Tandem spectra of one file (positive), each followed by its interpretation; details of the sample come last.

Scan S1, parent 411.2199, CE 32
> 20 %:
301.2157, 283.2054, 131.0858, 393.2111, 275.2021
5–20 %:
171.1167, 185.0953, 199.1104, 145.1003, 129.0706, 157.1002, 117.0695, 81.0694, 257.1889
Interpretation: Low-mass fragments fit 171.1167 C13H15+, 131.0858 C10H11+, 117.0695 C9H9+, 81.0694 C6H9+. RT 773 s.

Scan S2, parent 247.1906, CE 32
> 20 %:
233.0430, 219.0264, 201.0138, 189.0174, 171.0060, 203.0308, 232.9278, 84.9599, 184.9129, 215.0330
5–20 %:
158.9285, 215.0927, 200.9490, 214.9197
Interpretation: Ion formula C13H27O4+; adduct and structure open. This ion alone may not settle the call. Much of the strong signal is not assigned to this ion. The spectrum may be mixed. RT 808 s.

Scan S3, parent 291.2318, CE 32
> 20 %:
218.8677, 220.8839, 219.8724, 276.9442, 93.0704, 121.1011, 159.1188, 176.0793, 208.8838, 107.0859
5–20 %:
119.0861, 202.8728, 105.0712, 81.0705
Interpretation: Low-mass fragments fit 121.1011 C9H13+, 119.0861 C9H11+, 107.0859 C8H11+, 93.0704 C7H9+, 81.0705 C6H9+. The spectrum may be mixed. RT 791 s.

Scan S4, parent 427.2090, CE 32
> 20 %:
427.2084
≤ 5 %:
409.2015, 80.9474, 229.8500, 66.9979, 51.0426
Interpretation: Best ion formula, uncertain: C23H32NaO6+. This scan alone may not settle the call. RT 810 s.

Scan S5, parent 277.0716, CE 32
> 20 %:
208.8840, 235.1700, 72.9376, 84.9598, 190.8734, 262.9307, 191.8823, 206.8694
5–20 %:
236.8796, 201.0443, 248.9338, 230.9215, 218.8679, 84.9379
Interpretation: Reads as inorganic or metal-containing ion. Estimated probability 0.80. The spectrum may be mixed. RT 787 s.

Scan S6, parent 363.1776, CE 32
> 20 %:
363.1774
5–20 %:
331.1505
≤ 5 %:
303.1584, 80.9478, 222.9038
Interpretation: Best ion formula, uncertain: C18H28NaO6+. RT 813 s.

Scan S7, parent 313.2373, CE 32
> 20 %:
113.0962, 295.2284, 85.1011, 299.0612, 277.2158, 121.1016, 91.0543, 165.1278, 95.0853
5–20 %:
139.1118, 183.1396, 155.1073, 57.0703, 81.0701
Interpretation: Losses from the precursor: 2 H2O to 277.2158. Low-mass fragments fit 165.1278 C11H17O+, 155.1073 C9H15O2+, 139.1118 C9H15O+, 121.1016 C9H13+, 113.0962 C7H13O+, 95.0853 C7H11+, 91.0543 C7H7+, 85.1011 C6H13+, 81.0701 C6H9+, 57.0703 C4H9+. Commonly read as 91.0543 (benzyl or tropylium), though other structures fit. The spectrum may be mixed. RT 759 s.

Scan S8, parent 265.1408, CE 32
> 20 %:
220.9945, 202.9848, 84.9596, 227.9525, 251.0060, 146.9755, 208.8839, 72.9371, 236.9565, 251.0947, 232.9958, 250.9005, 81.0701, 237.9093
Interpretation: Low-mass fragments fit 81.0701 C6H9+. The spectrum may be mixed. RT 793 s.

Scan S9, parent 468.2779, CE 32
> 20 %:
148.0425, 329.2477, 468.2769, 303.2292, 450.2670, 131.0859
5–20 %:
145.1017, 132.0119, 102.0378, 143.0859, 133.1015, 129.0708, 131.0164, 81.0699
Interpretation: Best ion formula, uncertain: C25H42NO5S+. Estimated probability 0.57. RT 768 s.
Peaks:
468.2769 precursor
450.2670 C25H40NO4S+ loss of H2O
329.2477 C22H33O2+
148.0425 C5H10NO2S+
145.1017 C11H13+
143.0859 C11H11+
133.1015 C10H13+
132.0119 C4H6NO2S+
131.0859 C10H11+
131.0164 C5H7O2S+
129.0708 C10H9+
102.0378 C4H8NS+
81.0699 C6H9+

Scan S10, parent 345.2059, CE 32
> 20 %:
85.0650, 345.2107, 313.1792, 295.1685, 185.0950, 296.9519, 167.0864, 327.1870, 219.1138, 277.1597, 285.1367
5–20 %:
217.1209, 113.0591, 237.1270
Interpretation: Losses from the precursor: CH4O to 313.1792. Low-mass fragments fit 85.0650 C5H9O+. The spectrum may be mixed. RT 785 s.

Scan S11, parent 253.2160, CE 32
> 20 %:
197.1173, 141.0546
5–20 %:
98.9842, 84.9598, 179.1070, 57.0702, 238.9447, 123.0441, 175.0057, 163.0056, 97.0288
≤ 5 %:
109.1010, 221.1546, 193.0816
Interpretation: Best ion formula, uncertain: C16H29O2+. This spectrum alone may not be enough to confirm it. Much of the strong signal is not assigned to this ion. The spectrum may be mixed. RT 794 s.

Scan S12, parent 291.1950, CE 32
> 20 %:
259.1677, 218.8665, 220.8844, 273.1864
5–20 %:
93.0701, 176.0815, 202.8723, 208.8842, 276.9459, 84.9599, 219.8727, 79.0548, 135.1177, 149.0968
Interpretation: Low-mass fragments fit 149.0968 C10H13O+, 93.0701 C7H9+, 79.0548 C6H7+. The spectrum may be mixed. RT 778 s.

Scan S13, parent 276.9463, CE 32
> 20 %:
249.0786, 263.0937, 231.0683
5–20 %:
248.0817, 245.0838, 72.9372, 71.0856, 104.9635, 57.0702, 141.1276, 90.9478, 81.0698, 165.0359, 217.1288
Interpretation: Low-mass fragments fit 71.0856 C5H11+, 57.0702 C4H9+. The spectrum may be mixed. RT 796 s.

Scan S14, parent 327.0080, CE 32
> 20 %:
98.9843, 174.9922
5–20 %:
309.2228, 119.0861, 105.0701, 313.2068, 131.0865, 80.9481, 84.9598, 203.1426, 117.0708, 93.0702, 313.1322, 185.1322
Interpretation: Likely formula C9H18Cl3O4P ([M+H]+, ion C9H19Cl3O4P+). Estimated probability 0.81. RT 794 s.
Peaks:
119.0861 C9H11+
117.0708 C9H9+
105.0701 C8H9+
93.0702 C7H9+
Candidates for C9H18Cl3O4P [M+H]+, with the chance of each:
Tris(2-chloropropyl) phosphate, CC(Cl)COP(=O)(OCC(C)Cl)OCC(C)Cl, p=30%
Tris(1-chloro-2-propyl)phosphate, CC(CCl)OP(=O)(OC(C)CCl)OC(C)CCl, p=22%
1-chloropropan-2-yl bis(2-chloropropyl) phosphate, CC(Cl)COP(=O)(OCC(C)Cl)OC(C)CCl, p=4%
1-chloropropan-2-yl bis(3-chloropropyl) phosphate, CC(CCl)OP(=O)(OCCCCl)OCCCCl, p=3%
something else, p=41%

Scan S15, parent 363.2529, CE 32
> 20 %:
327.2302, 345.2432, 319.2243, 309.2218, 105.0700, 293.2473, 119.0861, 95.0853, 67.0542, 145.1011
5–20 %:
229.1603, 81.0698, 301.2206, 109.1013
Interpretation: Ion formula C22H35O4+; adduct and structure open. Estimated probability 1.00. RT 792 s.
Peaks:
345.2432 C22H33O3+ loss of H2O
309.2218 C22H29O+ loss of 3 H2O
293.2473 C19H33O2+ loss of C3H2O2
145.1011 C11H13+
119.0861 C9H11+
109.1013 C8H13+
105.0700 C8H9+
95.0853 C7H11+
81.0698 C6H9+
67.0542 C5H7+

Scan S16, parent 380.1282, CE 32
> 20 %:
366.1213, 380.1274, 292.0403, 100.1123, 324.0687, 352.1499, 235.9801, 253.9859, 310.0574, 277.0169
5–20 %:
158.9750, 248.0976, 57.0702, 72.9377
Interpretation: Low-mass fragments fit 100.1123 C6H14N+, 57.0702 C4H9+. RT 766 s.

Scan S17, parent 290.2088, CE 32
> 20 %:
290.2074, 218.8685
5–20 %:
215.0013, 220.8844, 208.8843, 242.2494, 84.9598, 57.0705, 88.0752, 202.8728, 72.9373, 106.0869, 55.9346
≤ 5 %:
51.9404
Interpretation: Low-mass fragments fit 106.0869 C4H12NO2+, 88.0752 C4H10NO+, 57.0705 C4H9+. RT 813 s.

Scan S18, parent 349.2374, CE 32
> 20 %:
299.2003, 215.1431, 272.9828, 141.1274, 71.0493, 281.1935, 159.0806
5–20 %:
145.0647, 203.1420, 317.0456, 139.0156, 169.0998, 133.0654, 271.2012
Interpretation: Likely formula C21H32O4 ([M+H]+, ion C21H33O4+). Estimated probability 0.72. The spectrum may be mixed. RT 775 s.
Peaks:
299.2003 C20H27O2+ loss of CH6O2
215.1431 C15H19O+
159.0806 C11H11O+
145.0647 C10H9O+
141.1274 C9H17O+
133.0654 C9H9O+
71.0493 C4H7O+

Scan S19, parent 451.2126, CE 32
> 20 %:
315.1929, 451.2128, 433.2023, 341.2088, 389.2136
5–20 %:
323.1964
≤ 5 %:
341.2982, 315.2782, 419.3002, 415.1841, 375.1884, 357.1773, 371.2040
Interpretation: Losses from the precursor: H2O to 433.2023. RT 773 s.

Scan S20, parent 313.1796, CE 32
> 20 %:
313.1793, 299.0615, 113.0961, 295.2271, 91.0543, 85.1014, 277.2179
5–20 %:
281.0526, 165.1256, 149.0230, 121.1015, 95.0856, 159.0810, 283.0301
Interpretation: Low-mass fragments fit 121.1015 C9H13+, 113.0961 C7H13O+, 95.0856 C7H11+, 91.0543 C7H7+, 85.1014 C6H13+. Commonly read as 91.0543 (benzyl or tropylium), though other structures fit. The spectrum may be mixed. RT 761 s.

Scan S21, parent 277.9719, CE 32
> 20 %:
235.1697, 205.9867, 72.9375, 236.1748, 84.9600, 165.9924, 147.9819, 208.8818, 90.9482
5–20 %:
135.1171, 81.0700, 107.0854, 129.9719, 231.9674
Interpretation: Reads as inorganic or metal-containing ion. This scan alone may not settle the call. Estimated probability 0.78. RT 780 s.

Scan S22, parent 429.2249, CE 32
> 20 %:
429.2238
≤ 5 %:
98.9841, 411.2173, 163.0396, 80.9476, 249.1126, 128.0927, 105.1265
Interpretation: Ion formula C23H34NaO6+; adduct and structure open. This ion alone may not settle the call. RT 816 s.

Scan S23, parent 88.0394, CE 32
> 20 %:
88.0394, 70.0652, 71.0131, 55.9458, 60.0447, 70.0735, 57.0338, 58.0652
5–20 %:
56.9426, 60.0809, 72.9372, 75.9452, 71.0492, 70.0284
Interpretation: Likely formula C3H5NO2 ([M+H]+, ion C3H6NO2+). The spectrum may be mixed. RT 820 s.

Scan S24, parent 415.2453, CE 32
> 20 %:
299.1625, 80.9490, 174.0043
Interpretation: Best ion formula, uncertain: C23H36NaO5+. Estimated probability 0.62. RT 814 s.
Peaks:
299.1625 C17H24NaO3+

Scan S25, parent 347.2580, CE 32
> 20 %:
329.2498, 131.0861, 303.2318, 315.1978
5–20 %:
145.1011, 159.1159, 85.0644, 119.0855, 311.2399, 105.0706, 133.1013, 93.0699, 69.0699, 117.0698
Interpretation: Low-mass fragments fit 145.1011 C11H13+, 133.1013 C10H13+, 131.0861 C10H11+, 119.0855 C9H11+, 117.0698 C9H9+, 93.0699 C7H9+, 69.0699 C5H9+. RT 798 s.

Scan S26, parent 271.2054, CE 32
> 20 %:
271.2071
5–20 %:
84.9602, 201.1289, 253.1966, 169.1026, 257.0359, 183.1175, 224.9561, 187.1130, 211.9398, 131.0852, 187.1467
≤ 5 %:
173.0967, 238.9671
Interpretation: Ion formula C19H27O+; adduct and structure open. This scan alone may not settle the call. RT 777 s.

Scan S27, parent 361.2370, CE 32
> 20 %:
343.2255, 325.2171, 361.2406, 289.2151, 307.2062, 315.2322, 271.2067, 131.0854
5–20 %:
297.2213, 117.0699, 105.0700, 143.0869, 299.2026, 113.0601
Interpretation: Losses from the precursor: 2 H2O to 325.2171, CH2O2 to 315.2322, 3 H2O to 307.2062, CH2O2 + H2O to 297.2213. Low-mass fragments fit 131.0854 C10H11+, 117.0699 C9H9+, 113.0601 C6H9O2+, 105.0700 C8H9+. RT 776 s.

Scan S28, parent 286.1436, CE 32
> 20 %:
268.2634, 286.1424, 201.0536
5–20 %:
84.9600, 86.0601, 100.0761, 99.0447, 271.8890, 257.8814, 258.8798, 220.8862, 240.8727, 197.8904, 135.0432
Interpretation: Ion formula C17H20NO3+; adduct and structure open. This scan alone may not settle the call. The spectrum may be mixed. RT 769 s.

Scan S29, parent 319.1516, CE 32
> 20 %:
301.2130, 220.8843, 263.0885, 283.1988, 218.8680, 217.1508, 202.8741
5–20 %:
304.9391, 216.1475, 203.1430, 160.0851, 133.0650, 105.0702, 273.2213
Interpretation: Losses from the precursor: C4H8 to 263.0885. Low-mass fragments fit 105.0702 C8H9+. The spectrum may be mixed. RT 775 s.

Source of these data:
Organism: Homo sapiens
MS platform: Thermo Q Exactive HF-X Orbitrap
Study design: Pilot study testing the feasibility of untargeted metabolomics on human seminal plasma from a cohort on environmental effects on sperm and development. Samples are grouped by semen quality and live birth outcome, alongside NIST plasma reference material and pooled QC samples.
Clinical group: normal semen quality
Material: seminal plasma
Birth outcome: Live birth
Sample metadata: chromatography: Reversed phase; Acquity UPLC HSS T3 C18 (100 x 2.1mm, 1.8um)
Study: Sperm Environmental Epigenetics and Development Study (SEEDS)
